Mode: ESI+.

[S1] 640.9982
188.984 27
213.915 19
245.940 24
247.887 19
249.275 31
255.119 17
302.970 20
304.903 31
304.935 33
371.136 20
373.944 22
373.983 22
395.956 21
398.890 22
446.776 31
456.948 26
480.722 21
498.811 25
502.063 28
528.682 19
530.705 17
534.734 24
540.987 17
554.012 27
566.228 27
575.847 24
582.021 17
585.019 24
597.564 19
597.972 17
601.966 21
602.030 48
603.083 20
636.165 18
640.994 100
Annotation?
Likely inorganic or metal-containing ion. Observed at 0.6 min.

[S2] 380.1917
83.050 2
89.024 1
101.060 4 C5H9O2+ (*CCCCC(=O)O)
107.070 1
111.045 6 C6H7O2+
129.056 2
129.091 2
133.970 1
155.070 18 C8H11O3+
163.031 3
173.081 100 C8H13O4+ (*CCOC(=O)CCCCC(=O)O)
174.083 7
175.082 1
199.095 4
217.107 58 C10H17O5+ (*CCOCCOC(=O)CCCCC(=O)O)
218.113 4
235.119 18 C10H19O6+ (*OCCOCCOC(=O)CCCCC(=O)O)
236.123 2
273.063 2
291.076 5
327.141 3
345.153 23
346.156 3
363.158 3
364.176 1
What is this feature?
Likely O=C(O)CCCCC(=O)OCCOCCOC(=O)CCCCC(=O)O (C16H26O9, [M+NH4]+). Likely class: Carboxylic acids and derivatives. Observed at 3.3 min.
Ranked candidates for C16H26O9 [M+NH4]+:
  O=C(O)CCCCC(=O)OCCOCCOC(=O)CCCCC(=O)O (0.77)
  not listed (0.23)

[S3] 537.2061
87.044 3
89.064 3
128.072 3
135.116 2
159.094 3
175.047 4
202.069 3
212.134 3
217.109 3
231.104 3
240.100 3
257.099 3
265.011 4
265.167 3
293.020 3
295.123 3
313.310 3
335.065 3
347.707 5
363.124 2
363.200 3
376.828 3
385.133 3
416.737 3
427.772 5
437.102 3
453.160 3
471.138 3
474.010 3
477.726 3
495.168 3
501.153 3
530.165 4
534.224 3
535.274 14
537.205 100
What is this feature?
Fragments with one fitting formula: 128.072 C6H10NO2+, 87.044 C4H7O2+. Observed at 3.3 min.

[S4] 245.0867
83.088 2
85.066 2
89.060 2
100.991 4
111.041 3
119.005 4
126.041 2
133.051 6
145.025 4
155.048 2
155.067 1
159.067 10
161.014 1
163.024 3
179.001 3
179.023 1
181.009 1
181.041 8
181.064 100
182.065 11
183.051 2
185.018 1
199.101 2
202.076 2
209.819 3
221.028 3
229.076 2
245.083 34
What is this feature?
Candidate ion formulas, none certain: C12H13N4S+ 0.15. Observed at 3.4 min.

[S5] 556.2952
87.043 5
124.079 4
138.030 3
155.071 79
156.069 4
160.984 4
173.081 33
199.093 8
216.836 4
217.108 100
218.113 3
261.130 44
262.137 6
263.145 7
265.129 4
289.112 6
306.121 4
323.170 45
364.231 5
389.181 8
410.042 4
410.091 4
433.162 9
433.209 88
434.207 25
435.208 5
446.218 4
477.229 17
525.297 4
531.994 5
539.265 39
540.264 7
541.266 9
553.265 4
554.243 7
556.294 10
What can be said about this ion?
Fragments with one fitting formula: 155.071 C8H11O3+. Observed at 3.6 min.

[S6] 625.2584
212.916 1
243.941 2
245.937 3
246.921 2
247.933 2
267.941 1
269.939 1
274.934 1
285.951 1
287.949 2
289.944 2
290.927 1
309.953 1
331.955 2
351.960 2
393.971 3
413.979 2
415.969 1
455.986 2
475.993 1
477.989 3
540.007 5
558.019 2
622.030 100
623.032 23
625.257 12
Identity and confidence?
Best ion formula, uncertain: C36H37N2O8+. Much of the strong signal is not assigned to this ion. Observed at 3.7 min.

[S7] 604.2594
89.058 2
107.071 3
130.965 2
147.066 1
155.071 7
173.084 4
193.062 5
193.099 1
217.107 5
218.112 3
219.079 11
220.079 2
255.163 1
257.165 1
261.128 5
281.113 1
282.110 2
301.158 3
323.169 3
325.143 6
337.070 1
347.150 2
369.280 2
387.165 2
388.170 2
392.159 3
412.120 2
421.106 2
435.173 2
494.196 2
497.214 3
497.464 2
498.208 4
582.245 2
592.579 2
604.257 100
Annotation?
Fragments with one fitting formula: 147.066 C6H11O4+, 107.071 C4H11O3+. Observed at 3.7 min.

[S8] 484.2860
87.044 25 C4H7O2+
89.059 100 C4H9O2+ (*CCOCCO)
103.038 10
105.071 14 C8H9+
111.063 10
115.056 10
124.077 17
131.068 12
133.087 70 C6H13O3+ (*CCOCCOCCO)
134.088 11
144.081 37 C10H10N+
146.096 19
155.101 21
166.092 44
168.103 22
175.100 11 C11H13NO+•
177.111 58
186.117 11
188.103 30 C7H14N3O3+ (*COCCOCCOCCN=[N+]=[N-])
195.098 15 C6H15N2O5+
199.126 16
210.120 20
210.145 11 C7H20N3O4+
215.128 38 C11H19O4+
221.135 15
239.112 12
240.109 12
265.165 14 C12H25O6+ (*CCOCCOCCOCCOCCOCCO)
303.167 15
317.172 12
422.243 10
467.252 10
481.246 10
481.923 18
482.267 16
484.284 34 C20H42N3O10+ (precursor)
What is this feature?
Likely [N-]=[N+]=NCCOCCOCCOCCOCCOCCOCCOCCOCCOCCO (C20H41N3O10, [M+H]+). Observed at 3.7 min.
Ranked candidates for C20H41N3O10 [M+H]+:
  [N-]=[N+]=NCCOCCOCCOCCOCCOCCOCCOCCOCCOCCO (0.71)
  not listed (0.29)

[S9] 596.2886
89.060 8 C4H9O2+
111.046 6
147.064 7
155.071 43 C8H11O3+
156.073 7
166.086 5 C9H12NO2+
173.081 100 C8H13O4+
174.086 6
199.126 10
201.030 4
217.076 5
217.106 71 C10H17O5+
218.114 12
235.112 6 C17H15O+
235.134 5 C14H19O3+
265.813 6
293.125 5
295.160 5
327.142 5
345.154 36 C16H25O8+
346.163 5
389.180 25 C18H29O9+
390.186 12
433.205 48
434.208 12
451.213 15
473.201 11
510.177 5
525.244 5
561.253 47
562.262 10 C26H42O13+•
579.272 5
592.832 5
593.292 7
594.322 5
596.291 26 C26H46NO14+ (precursor)
Identity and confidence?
Likely formula C26H42O14 ([M+NH4]+, ion C26H46NO14+). Likely class: Carboxylic acids and derivatives. Observed at 4.1 min.
Ranked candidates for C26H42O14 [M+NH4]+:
  O=C(O)CCCCC(=O)OCCOCCOC(=O)CCCCC(=O)OCCOCCOC(=O)CCCCC(=O)O (in silico) (0.19)
  not listed (0.81)

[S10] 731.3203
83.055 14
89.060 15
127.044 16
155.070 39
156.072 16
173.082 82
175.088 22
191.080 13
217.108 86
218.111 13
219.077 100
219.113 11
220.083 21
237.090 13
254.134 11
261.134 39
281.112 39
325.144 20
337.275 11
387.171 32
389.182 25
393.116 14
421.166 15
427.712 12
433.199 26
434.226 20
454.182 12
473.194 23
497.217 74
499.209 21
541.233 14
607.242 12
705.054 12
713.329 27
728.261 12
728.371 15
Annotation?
Fragments with one fitting formula: 173.082 C9H9N4+, 155.070 C8H11O3+, 89.060 C4H9O2+. Observed at 4.2 min.

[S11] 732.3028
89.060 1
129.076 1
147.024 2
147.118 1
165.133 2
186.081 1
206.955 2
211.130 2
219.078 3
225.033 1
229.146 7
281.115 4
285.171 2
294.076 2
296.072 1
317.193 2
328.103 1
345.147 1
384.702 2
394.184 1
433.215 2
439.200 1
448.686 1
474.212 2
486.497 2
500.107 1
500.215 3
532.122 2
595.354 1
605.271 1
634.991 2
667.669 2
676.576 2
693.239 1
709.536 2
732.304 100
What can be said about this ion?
Fragments with one fitting formula: 147.118 C11H15+, 89.060 C4H9O2+. Often a marker: 89.060 (polyethylene glycol unit); isomers are possible. Observed at 4.2 min.

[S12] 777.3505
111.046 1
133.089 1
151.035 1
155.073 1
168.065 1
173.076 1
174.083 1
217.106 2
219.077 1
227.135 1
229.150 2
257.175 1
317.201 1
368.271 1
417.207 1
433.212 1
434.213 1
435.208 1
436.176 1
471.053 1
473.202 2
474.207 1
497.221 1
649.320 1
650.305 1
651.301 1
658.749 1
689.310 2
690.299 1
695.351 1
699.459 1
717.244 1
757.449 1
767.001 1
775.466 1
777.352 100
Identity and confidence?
Ion formula C34H58NaO18+; adduct and structure open. Another ion of the same compound would help confirm this. Observed at 4.2 min.

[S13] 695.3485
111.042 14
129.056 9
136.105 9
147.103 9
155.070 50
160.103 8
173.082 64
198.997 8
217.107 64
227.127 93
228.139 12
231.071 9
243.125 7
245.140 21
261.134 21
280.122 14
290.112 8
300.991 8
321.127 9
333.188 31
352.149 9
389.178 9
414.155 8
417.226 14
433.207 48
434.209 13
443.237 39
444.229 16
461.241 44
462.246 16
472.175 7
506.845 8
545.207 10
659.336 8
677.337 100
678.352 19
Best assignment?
Losses from the precursor: H2O to 677.337. Fragments with one fitting formula: 173.082 C9H9N4+. Observed at 4.2 min.

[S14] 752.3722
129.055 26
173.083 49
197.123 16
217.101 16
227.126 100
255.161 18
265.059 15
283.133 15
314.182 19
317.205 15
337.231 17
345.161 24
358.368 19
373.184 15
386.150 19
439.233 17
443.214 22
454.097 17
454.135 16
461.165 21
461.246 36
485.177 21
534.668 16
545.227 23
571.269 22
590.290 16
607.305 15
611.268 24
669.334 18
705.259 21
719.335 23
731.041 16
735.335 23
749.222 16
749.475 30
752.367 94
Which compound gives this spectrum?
Fragments with one fitting formula: 173.083 C9H9N4+, 129.055 C6H9O3+. Observed at 4.5 min.

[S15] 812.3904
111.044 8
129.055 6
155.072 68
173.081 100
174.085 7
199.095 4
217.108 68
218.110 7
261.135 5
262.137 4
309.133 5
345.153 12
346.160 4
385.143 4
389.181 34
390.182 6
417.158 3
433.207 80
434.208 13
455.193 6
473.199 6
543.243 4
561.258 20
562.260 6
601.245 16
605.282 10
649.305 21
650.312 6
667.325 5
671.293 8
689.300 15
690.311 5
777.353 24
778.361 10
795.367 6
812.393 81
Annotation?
Losses from the precursor: H2O + NH3 to 777.353. Fragments with one fitting formula: 129.055 C6H9O3+, 111.044 C6H7O2+. Observed at 4.6 min.

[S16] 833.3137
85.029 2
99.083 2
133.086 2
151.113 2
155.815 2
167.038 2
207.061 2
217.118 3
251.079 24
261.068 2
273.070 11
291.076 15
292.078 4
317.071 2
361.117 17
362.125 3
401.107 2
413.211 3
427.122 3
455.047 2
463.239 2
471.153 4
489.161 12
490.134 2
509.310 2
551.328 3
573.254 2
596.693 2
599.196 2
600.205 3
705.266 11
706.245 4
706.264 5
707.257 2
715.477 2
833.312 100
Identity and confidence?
Fragments with one fitting formula: 151.113 C10H15O+, 133.086 C6H13O3+, 85.029 C4H5O2+. Observed at 4.6 min.

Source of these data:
Organism or sample type: Homo sapiens
MS platform: maXis
Study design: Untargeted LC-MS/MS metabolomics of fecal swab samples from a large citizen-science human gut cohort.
Sample: material: feces; extract: 90% ethanol, resuspended in 50% methanol
Study: AmericanGut3K dataset
Tags: Fecal
Accession: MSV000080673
